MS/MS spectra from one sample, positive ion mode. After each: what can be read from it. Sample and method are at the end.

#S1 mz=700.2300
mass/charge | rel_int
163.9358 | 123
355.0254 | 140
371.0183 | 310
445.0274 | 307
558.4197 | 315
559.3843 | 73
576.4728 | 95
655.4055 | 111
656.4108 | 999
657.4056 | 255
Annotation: Likely siloxane background ion. This scan alone may not settle the call. Confidence 0.93. Eluted at 18.1 min.

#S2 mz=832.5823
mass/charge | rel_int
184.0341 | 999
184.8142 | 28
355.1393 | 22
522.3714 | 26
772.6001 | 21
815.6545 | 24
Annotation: Composition C48H83NO8P+; not identified further. This scan alone may not settle the call. Eluted at 18.3 min.

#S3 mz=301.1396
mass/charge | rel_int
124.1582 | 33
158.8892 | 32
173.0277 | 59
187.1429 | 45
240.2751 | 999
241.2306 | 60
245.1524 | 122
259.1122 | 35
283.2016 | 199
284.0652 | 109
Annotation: Composition C16H22NaO4+; not identified further. Another ion of the same compound would help confirm this. Eluted at 18.4 min.

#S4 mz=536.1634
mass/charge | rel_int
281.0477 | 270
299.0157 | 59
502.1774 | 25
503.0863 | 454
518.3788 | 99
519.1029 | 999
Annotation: Likely siloxane background ion. This scan alone may not settle the call. Confidence 0.93. Eluted at 18.5 min.

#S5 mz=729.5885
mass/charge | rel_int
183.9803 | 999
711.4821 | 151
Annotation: Tentative composition C41H82N2O6P+. This scan alone may not settle the call. Eluted at 18.7 min.

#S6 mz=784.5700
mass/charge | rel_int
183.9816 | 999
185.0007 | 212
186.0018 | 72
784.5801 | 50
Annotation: Tentative composition C44H81NO8P+. The selected precursor is its M+2 isotope peak. Eluted at 18.8 min.

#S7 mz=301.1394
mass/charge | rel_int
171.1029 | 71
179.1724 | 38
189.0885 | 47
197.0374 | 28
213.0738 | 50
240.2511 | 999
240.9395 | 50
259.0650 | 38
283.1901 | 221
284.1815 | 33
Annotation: Composition C16H22NaO4+; not identified further. Another ion of the same compound would help confirm this. Eluted at 18.8 min.

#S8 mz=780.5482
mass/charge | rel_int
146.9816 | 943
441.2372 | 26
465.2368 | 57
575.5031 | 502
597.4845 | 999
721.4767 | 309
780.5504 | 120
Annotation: Likely formula C42H80NO8P ([M+Na]+, ion C42H80NNaO8P+). Confidence 0.83. Eluted at 18.9 min.
Fragment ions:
  146.9816: C2H5NaO4P+
  465.2368: C23H39NaO6P+
  575.5031: C37H67O4+
  721.4767: C39H71NaO8P+ loss of C3H9N
  780.5504: precursor

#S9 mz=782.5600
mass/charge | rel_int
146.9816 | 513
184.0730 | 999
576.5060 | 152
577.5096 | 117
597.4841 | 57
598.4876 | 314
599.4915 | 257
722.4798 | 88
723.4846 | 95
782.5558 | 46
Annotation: Tentative composition C42H82NNaO8P+. Confidence 0.64. Eluted at 19.0 min.
Fragment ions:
  146.9816: C2H5NaO4P+

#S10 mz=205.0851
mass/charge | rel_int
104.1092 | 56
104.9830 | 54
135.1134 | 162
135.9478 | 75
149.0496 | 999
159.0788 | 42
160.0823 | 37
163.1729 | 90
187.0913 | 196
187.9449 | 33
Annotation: Tentative composition C12H13O3+. This scan alone may not settle the call. Much of the strong signal is not assigned to this ion. Eluted at 19.1 min.

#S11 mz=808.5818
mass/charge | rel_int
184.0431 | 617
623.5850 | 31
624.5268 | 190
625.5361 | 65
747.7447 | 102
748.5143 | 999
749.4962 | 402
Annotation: Tentative composition C46H83NO8P+. This scan alone may not settle the call. Eluted at 19.1 min.

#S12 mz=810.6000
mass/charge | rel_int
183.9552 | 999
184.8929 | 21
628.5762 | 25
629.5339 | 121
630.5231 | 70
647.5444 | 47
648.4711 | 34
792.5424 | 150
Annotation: Tentative composition C46H85NO8P+. This scan alone may not settle the call. Confidence 0.84. Eluted at 19.7 min.

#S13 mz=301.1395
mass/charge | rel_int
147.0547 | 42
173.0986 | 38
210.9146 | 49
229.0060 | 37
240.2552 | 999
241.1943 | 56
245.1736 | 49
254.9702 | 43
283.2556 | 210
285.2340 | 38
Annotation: Composition C16H22NaO4+; not identified further. Another ion of the same compound would help confirm this. Eluted at 19.7 min.

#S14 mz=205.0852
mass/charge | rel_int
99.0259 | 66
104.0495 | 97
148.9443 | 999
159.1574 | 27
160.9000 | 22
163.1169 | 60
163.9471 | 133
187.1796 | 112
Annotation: Composition C12H13O3+; not identified further. This scan alone may not settle the call. Much of the strong signal is not assigned to this ion. Eluted at 19.7 min.

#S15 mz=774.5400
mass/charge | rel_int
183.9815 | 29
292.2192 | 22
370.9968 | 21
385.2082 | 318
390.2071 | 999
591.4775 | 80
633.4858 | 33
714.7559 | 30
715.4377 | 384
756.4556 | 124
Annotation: Composition C45H77NO7P+; not identified further. This scan alone may not settle the call. Confidence 0.98. Eluted at 19.8 min.
Fragment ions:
  390.2071: C25H28NO3+
  591.4775: C40H63O3+

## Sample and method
Instrument: LTQ Velos ETD
Method: LC-MS/MS lipidomics, positive mode
Run type: pooled QC
Study: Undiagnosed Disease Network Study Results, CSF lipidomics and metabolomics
